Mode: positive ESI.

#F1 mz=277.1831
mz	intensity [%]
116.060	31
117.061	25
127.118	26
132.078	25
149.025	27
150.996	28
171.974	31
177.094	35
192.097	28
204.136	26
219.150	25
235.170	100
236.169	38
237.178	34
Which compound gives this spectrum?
Best ion formula, uncertain: C17H25O3+. A better scan would help confirm this. Much of the strong signal is not assigned to this ion. Retention 359 s.

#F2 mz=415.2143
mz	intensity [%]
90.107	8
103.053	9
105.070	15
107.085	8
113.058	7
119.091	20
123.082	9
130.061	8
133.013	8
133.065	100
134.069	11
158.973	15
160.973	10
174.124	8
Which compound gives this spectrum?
Best ion formula, uncertain: C22H32NaO6+. A better scan would help confirm this. Retention 328 s.
Peak assignments: 133.065 C9H9O+; 133.013 C4H5O5+; 107.085 C8H11+; 105.070 C8H9+
Candidates for C22H32O6 [M+Na]+, with the chance of each: CC(=O)OCC(=CC(=O)O)CCC1C(C=O)=CC(O)C2C(C)(C)CCCC12C: 21%; something else: 79%

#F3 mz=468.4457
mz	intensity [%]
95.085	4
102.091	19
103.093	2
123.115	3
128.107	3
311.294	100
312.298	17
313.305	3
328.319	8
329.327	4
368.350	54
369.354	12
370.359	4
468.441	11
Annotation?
Tentatively CCCCCCCCCCCCCCCCCC(=O)OCCN1C(C)(C)CC(O)CC1(C)C or a related isomer (C29H57NO3, [M+H]+). Retention 383 s.
Peak assignments: 468.441 C29H58NO3+ (precursor); 368.350 C23H46NO2+; 328.319 C20H42NO2+; 311.294 C20H39O2+; 102.091 C5H12NO+; 95.085 C7H11+
Candidates for C29H57NO3 [M+H]+, with the chance of each: CCCCCCCCCCCCCCCCCC(=O)OCCN1C(C)(C)CC(O)CC1(C)C: 67%; something else: 33%

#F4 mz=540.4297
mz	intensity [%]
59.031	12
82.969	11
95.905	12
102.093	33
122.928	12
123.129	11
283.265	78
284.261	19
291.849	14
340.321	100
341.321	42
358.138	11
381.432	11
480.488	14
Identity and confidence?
Best ion formula, uncertain: C31H58NO6+. A better scan would help confirm this. Much of the strong signal is not assigned to this ion. Retention 366 s.

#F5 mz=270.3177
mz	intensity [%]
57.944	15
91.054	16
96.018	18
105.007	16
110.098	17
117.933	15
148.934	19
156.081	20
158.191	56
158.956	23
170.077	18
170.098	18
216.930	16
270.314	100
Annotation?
Best ion formula, uncertain: C18H40N+. A better scan would help confirm this. Much of the strong signal is not assigned to this ion. Retention 317 s.

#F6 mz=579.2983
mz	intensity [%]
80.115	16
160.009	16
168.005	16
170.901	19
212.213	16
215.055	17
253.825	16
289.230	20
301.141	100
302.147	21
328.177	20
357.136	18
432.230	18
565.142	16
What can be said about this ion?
Best ion formula, uncertain: C32H44NaO8+. A better scan would help confirm this. Retention 369 s.
Peak assignments: 357.136 C20H21O6+; 215.055 C9H11O6+

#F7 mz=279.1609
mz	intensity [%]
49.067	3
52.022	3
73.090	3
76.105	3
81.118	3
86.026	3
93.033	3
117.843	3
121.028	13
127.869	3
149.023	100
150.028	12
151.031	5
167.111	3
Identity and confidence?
Best ion formula, uncertain: C16H23O4+. A better scan would help confirm this. Retention 368 s.
Peak assignments: 149.023 C8H5O3+; 121.028 C7H5O2+
Candidates for C16H22O4 [M+H]+, with the chance of each: Dibutyl phthalate, CCCCOC(=O)c1ccccc1C(=O)OCCCC: 19%; Diisobutyl phthalate, CC(C)COC(=O)c1ccccc1C(=O)OCC(C)C: 3%; Butyl isobutyl phthalate, CCCCOC(=O)c1ccccc1C(=O)OCC(C)C: 3%; something else: 75%

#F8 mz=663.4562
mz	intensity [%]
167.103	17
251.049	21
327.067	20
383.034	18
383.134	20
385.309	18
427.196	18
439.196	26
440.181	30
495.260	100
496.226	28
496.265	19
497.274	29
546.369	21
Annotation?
Best ion formula, uncertain: C42H64O4P+. A better scan would help confirm this. Much of the strong signal is not assigned to this ion. Retention 363 s.

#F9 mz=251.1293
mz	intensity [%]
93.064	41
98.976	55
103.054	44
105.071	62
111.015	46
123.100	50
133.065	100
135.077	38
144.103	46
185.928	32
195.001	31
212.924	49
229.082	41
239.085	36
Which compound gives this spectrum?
Best ion formula, uncertain: C14H19O4+. A better scan would help confirm this. Much of the strong signal is not assigned to this ion. Retention 348 s.

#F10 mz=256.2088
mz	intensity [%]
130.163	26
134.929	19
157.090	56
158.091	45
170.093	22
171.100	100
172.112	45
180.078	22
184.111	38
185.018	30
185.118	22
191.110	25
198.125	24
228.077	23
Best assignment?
Best ion formula, uncertain: C18H26N+. A better scan would help confirm this. Much of the strong signal is not assigned to this ion. Retention 346 s.

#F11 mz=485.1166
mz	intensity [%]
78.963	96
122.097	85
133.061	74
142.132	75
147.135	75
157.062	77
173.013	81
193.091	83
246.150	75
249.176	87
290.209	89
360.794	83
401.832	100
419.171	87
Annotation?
Best ion formula, uncertain: C23H21F3N2NaO3S+. Another ion of the same compound would help confirm this. Much of the strong signal is not assigned to this ion. Retention 401 s.

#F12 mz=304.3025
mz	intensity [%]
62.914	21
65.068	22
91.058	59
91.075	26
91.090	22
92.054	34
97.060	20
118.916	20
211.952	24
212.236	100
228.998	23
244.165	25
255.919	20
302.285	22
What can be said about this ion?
Ion formula C21H38N+; adduct and structure open. A better scan would help confirm this. Much of the strong signal is not assigned to this ion. Retention 327 s.

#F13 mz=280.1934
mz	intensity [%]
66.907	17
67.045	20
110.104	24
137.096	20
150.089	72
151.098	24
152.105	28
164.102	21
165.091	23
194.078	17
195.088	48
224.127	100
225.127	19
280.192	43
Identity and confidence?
Best ion formula, uncertain: C16H26NO3+. Retention 346 s.
Peak assignments: 280.192 C16H26NO3+ (precursor); 224.127 C12H18NO3+ (C4H8 lost); 165.091 C10H13O2+; 152.105 C9H14NO+; 150.089 C9H12NO+; 137.096 C9H13O+

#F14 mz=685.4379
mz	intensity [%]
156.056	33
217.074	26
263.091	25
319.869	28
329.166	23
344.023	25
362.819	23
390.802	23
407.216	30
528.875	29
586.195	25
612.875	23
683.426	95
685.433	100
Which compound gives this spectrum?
Best ion formula, uncertain: C42H63NaO4P+. Another ion of the same compound would help confirm this. Retention 364 s.

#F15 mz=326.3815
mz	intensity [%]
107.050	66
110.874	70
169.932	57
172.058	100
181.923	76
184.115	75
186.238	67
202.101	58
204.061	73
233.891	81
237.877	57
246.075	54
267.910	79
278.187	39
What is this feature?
Best ion formula, uncertain: C22H48N+. A better scan would help confirm this. Much of the strong signal is not assigned to this ion. Retention 365 s.

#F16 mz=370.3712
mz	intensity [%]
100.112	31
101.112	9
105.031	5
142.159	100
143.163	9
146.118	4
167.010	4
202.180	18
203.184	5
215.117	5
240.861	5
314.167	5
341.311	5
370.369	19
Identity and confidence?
Best ion formula, uncertain: C23H48NO2+. A better scan would help confirm this. Retention 357 s.
Peak assignments: 370.369 C23H48NO2+ (precursor); 202.180 C11H24NO2+; 146.118 C7H16NO2+; 142.159 C9H20N+; 100.112 C6H14N+

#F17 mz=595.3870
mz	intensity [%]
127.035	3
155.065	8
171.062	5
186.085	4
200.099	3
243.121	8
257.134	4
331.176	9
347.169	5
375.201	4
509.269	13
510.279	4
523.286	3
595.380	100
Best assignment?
Tentatively CC(C)CCC(O)C(C)C1C(OC2OC(CO)C(O)C(O)C2O)CC2C3CC=C4CC(O)CCC4(C)C3CC(=O)C21C or a related isomer (C33H54O9, [M+H]+). Retention 370 s.

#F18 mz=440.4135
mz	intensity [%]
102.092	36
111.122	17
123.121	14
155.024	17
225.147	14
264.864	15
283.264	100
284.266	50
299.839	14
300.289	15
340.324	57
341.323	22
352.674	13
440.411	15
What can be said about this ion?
Ion formula C27H54NO3+; adduct and structure open. A better scan would help confirm this. Much of the strong signal is not assigned to this ion. Retention 360 s.

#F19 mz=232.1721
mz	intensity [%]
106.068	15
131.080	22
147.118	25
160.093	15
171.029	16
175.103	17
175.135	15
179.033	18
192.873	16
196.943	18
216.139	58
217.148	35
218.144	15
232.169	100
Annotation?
Best ion formula, uncertain: C15H22NO+. A better scan would help confirm this. Much of the strong signal is not assigned to this ion. Retention 380 s.

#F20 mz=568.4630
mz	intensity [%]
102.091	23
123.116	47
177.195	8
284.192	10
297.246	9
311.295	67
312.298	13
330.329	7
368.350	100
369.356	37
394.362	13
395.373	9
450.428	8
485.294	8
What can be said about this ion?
Best ion formula, uncertain: C33H62NO6+. A better scan would help confirm this. Retention 390 s.
Peak assignments: 450.428 C29H56NO2+; 394.362 C25H48NO2+; 368.350 C23H46NO2+; 311.295 C20H39O2+; 123.116 C9H15+; 102.091 C5H12NO+
Candidates for C33H61NO6 [M+H]+, with the chance of each: CCCCCCCCCCCCCCCCCC(=O)OCCN1C(C)(C)CC(OC(=O)CCC(=O)O)CC1(C)C (in silico): 13%; something else: 87%

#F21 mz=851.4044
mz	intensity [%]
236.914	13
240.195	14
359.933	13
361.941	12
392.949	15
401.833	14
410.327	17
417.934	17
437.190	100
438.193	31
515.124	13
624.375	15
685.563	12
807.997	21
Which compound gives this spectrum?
Best ion formula, uncertain: C48H60NaO12+. A better scan would help confirm this. Much of the strong signal is not assigned to this ion. Retention 323 s.

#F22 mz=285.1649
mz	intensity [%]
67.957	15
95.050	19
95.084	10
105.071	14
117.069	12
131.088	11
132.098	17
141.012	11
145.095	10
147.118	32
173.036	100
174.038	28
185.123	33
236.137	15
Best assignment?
C15H26O3P+; most likely C15H25O3P as [M+H]+. No structure assigned. Class: Benzene and substituted derivatives. A better scan would help confirm this. Retention 352 s.
Peak assignments: 173.036 C7H10O3P+; 147.118 C11H15+; 117.069 C9H9+; 105.071 C8H9+; 95.084 C7H11+

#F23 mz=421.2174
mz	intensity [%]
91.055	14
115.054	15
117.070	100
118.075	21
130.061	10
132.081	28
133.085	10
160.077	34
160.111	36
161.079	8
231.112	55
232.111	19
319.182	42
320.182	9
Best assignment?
Tentatively quinapril, CCOC(=O)C(CCc1ccccc1)NC(C)C(=O)N1Cc2ccccc2CC1C(=O)O or a related isomer (C25H30N2O5, [M+H-H2O]+). Retention 311 s.
Peak assignments: 319.182 C21H23N2O+; 232.111 C17H14N+; 231.112 C13H15N2O2+; 160.111 C11H14N+; 132.081 C9H10N+; 117.070 C9H9+; 115.054 C9H7+; 91.055 C7H7+
Candidates, with the chance of each: quinapril, CCOC(=O)C(CCc1ccccc1)NC(C)C(=O)N1Cc2ccccc2CC1C(=O)O as [M+H-H2O]+: 58%; CCOC(=O)C(CCc1ccccc1)N1C(=O)C2Cc3ccccc3CN2C(=O)C1C as [M+H]+: 12%; something else: 30%

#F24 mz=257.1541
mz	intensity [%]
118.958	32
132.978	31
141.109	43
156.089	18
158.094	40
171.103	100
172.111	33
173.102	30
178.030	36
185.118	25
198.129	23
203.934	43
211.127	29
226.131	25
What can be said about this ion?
Best ion formula, uncertain: C15H22NaO2+. Another ion of the same compound would help confirm this. Much of the strong signal is not assigned to this ion. Retention 350 s.

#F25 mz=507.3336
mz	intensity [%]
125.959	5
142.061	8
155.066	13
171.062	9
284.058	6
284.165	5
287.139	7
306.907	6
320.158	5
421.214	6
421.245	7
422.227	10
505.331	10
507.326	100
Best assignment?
Best ion formula, uncertain: C29H47O7+. A better scan would help confirm this. Retention 373 s.

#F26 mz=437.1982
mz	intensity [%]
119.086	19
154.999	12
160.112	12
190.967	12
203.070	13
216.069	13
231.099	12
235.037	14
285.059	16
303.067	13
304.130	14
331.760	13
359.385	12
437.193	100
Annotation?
Best ion formula, uncertain: C24H30NaO6+. Another ion of the same compound would help confirm this. Retention 311 s.

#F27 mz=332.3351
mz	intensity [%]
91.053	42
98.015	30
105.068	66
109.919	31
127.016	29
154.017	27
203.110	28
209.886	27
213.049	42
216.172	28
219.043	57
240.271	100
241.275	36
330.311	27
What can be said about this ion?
Best ion formula, uncertain: C23H42N+. A better scan would help confirm this. Much of the strong signal is not assigned to this ion. Retention 352 s.

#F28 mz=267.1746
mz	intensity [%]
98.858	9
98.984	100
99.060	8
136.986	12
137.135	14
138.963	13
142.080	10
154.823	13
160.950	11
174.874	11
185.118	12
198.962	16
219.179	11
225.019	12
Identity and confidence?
Ion formula C12H28O4P+; adduct and structure open. A better scan would help confirm this. Retention 342 s.

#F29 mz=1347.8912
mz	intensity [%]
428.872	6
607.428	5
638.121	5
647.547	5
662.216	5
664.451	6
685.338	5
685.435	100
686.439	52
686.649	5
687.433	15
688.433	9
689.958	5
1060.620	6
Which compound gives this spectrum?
Ion formula C84H126NaO8P2+; adduct and structure open. Another ion of the same compound would help confirm this. Much of the strong signal is not assigned to this ion. Retention 404 s.

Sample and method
Mass spectrometer: maXis
Dose: 10 µM
Extract: methanol
Run type: standard
Title: NIH Pharmacologically Active Library
Repository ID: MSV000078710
